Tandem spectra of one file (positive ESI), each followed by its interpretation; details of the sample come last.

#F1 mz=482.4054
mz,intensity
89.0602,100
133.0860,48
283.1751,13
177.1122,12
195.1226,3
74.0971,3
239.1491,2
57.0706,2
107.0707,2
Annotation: Ion C25H56NO7+, likely [M+NH4]+ of C25H52O7; structure open. (p = 0.89). RT 637 s.
Chance of each structure for C25H52O7 [M+NH4]+: CCCCCCCCCCCCCOCCOCCOCCOCCOCCOCCO (27%); CCCCCCCCCCCC(C)OCCOCCOCCOCCOCCOCCO (in silico) (8%); none of these (65%)
Peak formulas, by exact mass: m/z 283.1751 C12H27O7+ (loss of C13H29N)

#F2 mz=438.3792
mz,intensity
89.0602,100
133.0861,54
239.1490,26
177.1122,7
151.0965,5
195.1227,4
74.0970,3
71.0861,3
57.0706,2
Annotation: Ion C23H52NO6+, likely [M+NH4]+ of C23H48O6; structure open. Class: Organooxygen compounds. (p = 0.89). RT 638 s.
Chance of each structure for C23H48O6 [M+NH4]+: 2-[2-[2-[2-(2-tridecoxyethoxy)ethoxy]ethoxy]ethoxy]ethanol, CCCCCCCCCCCCCOCCOCCOCCOCCOCCO (20%); CCCCCCCCCCCC(C)OCCOCCOCCOCCOCCO (in silico) (11%); none of these (69%)
Peak formulas, by exact mass: m/z 239.1490 C10H23O6+ (loss of C13H29N); m/z 151.0965 C6H15O4+

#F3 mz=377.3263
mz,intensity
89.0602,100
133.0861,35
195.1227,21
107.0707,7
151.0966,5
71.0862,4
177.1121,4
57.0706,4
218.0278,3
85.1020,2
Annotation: [M+H]+ of C21H44O5; a weak lead is 2-[2-[2-(2-tridecoxyethoxy)ethoxy]ethoxy]ethanol, CCCCCCCCCCCCCOCCOCCOCCOCCO or something close to it. (p = 0.58). RT 640 s.
Chance of each structure for C21H44O5 [M+H]+: 2-[2-[2-(2-tridecoxyethoxy)ethoxy]ethoxy]ethanol, CCCCCCCCCCCCCOCCOCCOCCOCCO (58%); none of these (42%)
Peak formulas, by exact mass: m/z 195.1227 C8H19O5+ (loss of C13H26); m/z 151.0966 C6H15O4+; m/z 107.0707 C4H11O3+; m/z 71.0862 C5H11+

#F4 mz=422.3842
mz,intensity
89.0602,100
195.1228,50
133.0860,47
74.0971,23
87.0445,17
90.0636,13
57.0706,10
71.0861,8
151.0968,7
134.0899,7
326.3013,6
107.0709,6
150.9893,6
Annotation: Ion formula probably C23H52NO5+. (p = 0.80). RT 640 s.
Peak formulas, by exact mass: m/z 195.1228 C8H19O5+; m/z 151.0968 C6H15O4+; m/z 107.0709 C4H11O3+; m/z 87.0445 C4H7O2+; m/z 71.0861 C5H11+; m/z 57.0706 C4H9+

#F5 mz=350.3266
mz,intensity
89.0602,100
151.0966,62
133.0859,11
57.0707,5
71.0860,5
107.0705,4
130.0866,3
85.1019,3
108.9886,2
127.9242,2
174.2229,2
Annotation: [M+NH4]+ of C19H40O4; a weak lead is 2-[2-(2-tridecoxyethoxy)ethoxy]ethanol, CCCCCCCCCCCCCOCCOCCOCCO or something close to it. (p = 0.57). RT 640 s.
Chance of each structure for C19H40O4 [M+NH4]+: 2-[2-(2-tridecoxyethoxy)ethoxy]ethanol, CCCCCCCCCCCCCOCCOCCOCCO (57%); 2-[2-[2-(11-methyldodecoxy)ethoxy]ethoxy]ethanol, CC(C)CCCCCCCCCCOCCOCCOCCO (7%); none of these (36%)
Peak formulas, by exact mass: m/z 151.0966 C6H15O4+ (loss of C13H29N); m/z 107.0705 C4H11O3+; m/z 71.0860 C5H11+; m/z 57.0707 C4H9+

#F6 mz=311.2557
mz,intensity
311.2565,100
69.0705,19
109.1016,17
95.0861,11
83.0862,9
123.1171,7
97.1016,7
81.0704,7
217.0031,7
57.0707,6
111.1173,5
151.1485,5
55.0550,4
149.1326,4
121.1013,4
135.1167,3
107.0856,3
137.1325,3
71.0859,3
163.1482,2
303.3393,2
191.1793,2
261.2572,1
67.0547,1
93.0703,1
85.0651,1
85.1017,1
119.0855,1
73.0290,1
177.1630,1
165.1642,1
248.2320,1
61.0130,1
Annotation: Ion C17H36NaO3+, likely [M+Na]+ of C17H36O3; structure open. This ion alone may not settle the call. (p = 0.80). RT 641 s.
Peak formulas, by exact mass: m/z 311.2565 precursor; m/z 191.1793 C14H23+ (loss of C3H13NaO3); m/z 165.1642 C12H21+ (loss of C5H15NaO3); m/z 163.1482 C12H19+ (loss of C5H17NaO3); m/z 151.1485 C11H19+ (loss of C6H17NaO3); m/z 149.1326 C11H17+ (loss of C6H19NaO3); m/z 137.1325 C10H17+ (loss of C7H19NaO3); m/z 135.1167 C10H15+ (loss of C7H21NaO3); m/z 123.1171 C9H15+ (loss of C8H21NaO3); m/z 121.1013 C9H13+ (loss of C8H23NaO3); m/z 111.1173 C8H15+; m/z 109.1016 C8H13+; m/z 107.0856 C8H11+; m/z 97.1016 C7H13+; m/z 95.0861 C7H11+; m/z 93.0703 C7H9+; m/z 85.1017 C6H13+; m/z 85.0651 C5H9O+; m/z 83.0862 C6H11+; m/z 81.0704 C6H9+; m/z 73.0290 C3H5O2+; m/z 71.0859 C5H11+; m/z 69.0705 C5H9+; m/z 67.0547 C5H7+; m/z 57.0707 C4H9+; m/z 55.0550 C4H7+

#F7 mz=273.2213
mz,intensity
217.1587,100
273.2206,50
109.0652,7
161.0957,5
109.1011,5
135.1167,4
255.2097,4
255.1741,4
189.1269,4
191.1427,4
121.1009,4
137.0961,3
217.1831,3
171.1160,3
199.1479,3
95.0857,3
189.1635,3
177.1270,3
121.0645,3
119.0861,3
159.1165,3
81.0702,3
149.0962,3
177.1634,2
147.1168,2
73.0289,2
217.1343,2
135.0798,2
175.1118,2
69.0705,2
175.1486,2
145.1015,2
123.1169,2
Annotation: Ion C19H29O+, likely [M+H]+ of C19H28O; structure open. (p = 0.72). RT 643 s.
Chance of each structure for C19H28O [M+H]+: CC(C)=CC1CC(C)C2CCC(C)C3=C2C1C(C)C3=O (in silico) (13%); none of these (87%)
Peak formulas, by exact mass: m/z 273.2206 precursor; m/z 217.1587 C15H21O+ (loss of C4H8); m/z 161.0957 C11H13O+ (loss of C8H16); m/z 135.1167 C10H15+ (loss of C9H14O); m/z 109.1011 C8H13+ (loss of C11H16O); m/z 109.0652 C7H9O+ (loss of C12H20)

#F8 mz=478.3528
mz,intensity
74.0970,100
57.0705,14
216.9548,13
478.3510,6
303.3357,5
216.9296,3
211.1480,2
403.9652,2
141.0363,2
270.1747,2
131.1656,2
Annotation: Formula candidates: C28H48NO5+, score 0.80. The first would be C28H47NO5 as [M+H]+. Under C28H48NO5+: fragments: 74.0970 C4H12N+, 57.0705 C4H9+. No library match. RT 643 s.

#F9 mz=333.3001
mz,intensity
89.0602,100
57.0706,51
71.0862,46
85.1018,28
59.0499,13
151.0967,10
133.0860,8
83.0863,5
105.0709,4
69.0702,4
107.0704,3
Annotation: [M+H]+ of C19H40O4; a weak lead is 2-[2-(2-tridecoxyethoxy)ethoxy]ethanol, CCCCCCCCCCCCCOCCOCCOCCO or something close to it. (p = 0.64). RT 645 s.
Chance of each structure for C19H40O4 [M+H]+: 2-[2-(2-tridecoxyethoxy)ethoxy]ethanol, CCCCCCCCCCCCCOCCOCCOCCO (64%); 2-[2-[2-(11-methyldodecoxy)ethoxy]ethoxy]ethanol, CC(C)CCCCCCCCCCOCCOCCOCCO (4%); none of these (32%)
Peak formulas, by exact mass: m/z 151.0967 C6H15O4+ (loss of C13H26); m/z 85.1018 C6H13+; m/z 83.0863 C6H11+; m/z 71.0862 C5H11+; m/z 59.0499 C3H7O+; m/z 57.0706 C4H9+

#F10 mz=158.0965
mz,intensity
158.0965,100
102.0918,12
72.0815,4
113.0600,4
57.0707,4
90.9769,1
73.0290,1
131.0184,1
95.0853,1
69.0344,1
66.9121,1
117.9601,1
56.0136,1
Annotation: No formula scored well. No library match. RT 646 s.

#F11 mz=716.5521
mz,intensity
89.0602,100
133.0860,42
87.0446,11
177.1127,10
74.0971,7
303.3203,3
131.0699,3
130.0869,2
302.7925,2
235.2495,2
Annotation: Ion C36H78NO12+, likely [M+NH4]+ of C36H74O12; structure open. (p = 0.75). RT 646 s.
Chance of each structure for C36H74O12 [M+NH4]+: CCCCCCCCCCCCCCOCCOCCOCCOCCOCCOCCOCCOCCOCCOCCOCCO (46%); none of these (54%)
Peak formulas, by exact mass: m/z 177.1127 C8H17O4+; m/z 133.0860 C6H13O3+; m/z 89.0602 C4H9O2+; m/z 87.0446 C4H7O2+

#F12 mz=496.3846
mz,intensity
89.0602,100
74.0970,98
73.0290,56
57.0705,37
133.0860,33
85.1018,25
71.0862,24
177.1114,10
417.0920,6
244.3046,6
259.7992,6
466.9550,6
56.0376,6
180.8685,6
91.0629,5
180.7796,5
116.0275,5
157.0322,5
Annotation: Ion formula probably C25H54NO8+. This spectrum alone may not be enough to confirm it. (p = 0.75). RT 646 s.
Peak formulas, by exact mass: m/z 133.0860 C6H13O3+; m/z 89.0602 C4H9O2+; m/z 85.1018 C6H13+; m/z 73.0290 C3H5O2+; m/z 71.0862 C5H11+; m/z 57.0705 C4H9+

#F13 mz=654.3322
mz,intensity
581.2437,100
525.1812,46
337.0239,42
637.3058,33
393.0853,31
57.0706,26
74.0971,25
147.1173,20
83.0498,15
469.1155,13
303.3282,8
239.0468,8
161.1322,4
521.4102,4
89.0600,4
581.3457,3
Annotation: Ion formula probably C33H54NO8P2+. (p = 0.77). RT 646 s.
Peak formulas, by exact mass: m/z 637.3058 C33H51O8P2+ (loss of NH3); m/z 581.2437 C29H43O8P2+ (loss of C4H11N); m/z 525.1812 C25H35O8P2+ (loss of C8H19N); m/z 337.0239 C11H15O8P2+; m/z 239.0468 C11H12O4P+; m/z 161.1322 C12H17+; m/z 147.1173 C11H15+; m/z 83.0498 C5H7O+; m/z 57.0706 C4H9+

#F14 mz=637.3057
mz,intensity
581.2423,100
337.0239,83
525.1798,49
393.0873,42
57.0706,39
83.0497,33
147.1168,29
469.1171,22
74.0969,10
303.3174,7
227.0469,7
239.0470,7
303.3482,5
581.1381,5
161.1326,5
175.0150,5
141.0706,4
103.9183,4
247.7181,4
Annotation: Ion formula probably C33H51O8P2+. (p = 0.77). RT 647 s.
Peak formulas, by exact mass: m/z 393.0873 C15H23O8P2+; m/z 337.0239 C11H15O8P2+; m/z 239.0470 C11H12O4P+; m/z 227.0469 C10H12O4P+; m/z 175.0150 C6H8O4P+; m/z 161.1326 C12H17+; m/z 147.1168 C11H15+; m/z 141.0706 C11H9+; m/z 83.0497 C5H7O+; m/z 57.0706 C4H9+

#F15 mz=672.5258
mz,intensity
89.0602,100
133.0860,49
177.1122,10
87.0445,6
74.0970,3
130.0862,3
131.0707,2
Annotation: Likely CCCCCCCCCCCCCCOCCOCCOCCOCCOCCOCCOCCOCCOCCOCCO or a close isomer (C34H70O11, [M+NH4]+). (p = 0.74). RT 647 s.
Chance of each structure for C34H70O11 [M+NH4]+: CCCCCCCCCCCCCCOCCOCCOCCOCCOCCOCCOCCOCCOCCOCCO (74%); none of these (26%)
Peak formulas, by exact mass: m/z 177.1122 C8H17O4+; m/z 133.0860 C6H13O3+; m/z 89.0602 C4H9O2+; m/z 87.0445 C4H7O2+

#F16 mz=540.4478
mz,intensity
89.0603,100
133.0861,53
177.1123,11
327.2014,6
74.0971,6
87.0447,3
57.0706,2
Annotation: [M+NH4]+ of C28H58O8; a weak lead is CCCCCCCCCCCCCCOCCOCCOCCOCCOCCOCCOCCO or something close to it. (p = 0.60). RT 649 s.
Chance of each structure for C28H58O8 [M+NH4]+: CCCCCCCCCCCCCCOCCOCCOCCOCCOCCOCCOCCO (60%); none of these (40%)
Peak formulas, by exact mass: m/z 327.2014 C14H31O8+

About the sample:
Mass spectrometer: Q Exactive HF
Study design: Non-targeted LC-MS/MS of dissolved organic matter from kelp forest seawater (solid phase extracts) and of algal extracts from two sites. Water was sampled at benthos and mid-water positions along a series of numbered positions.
This injection: run type: blank
Data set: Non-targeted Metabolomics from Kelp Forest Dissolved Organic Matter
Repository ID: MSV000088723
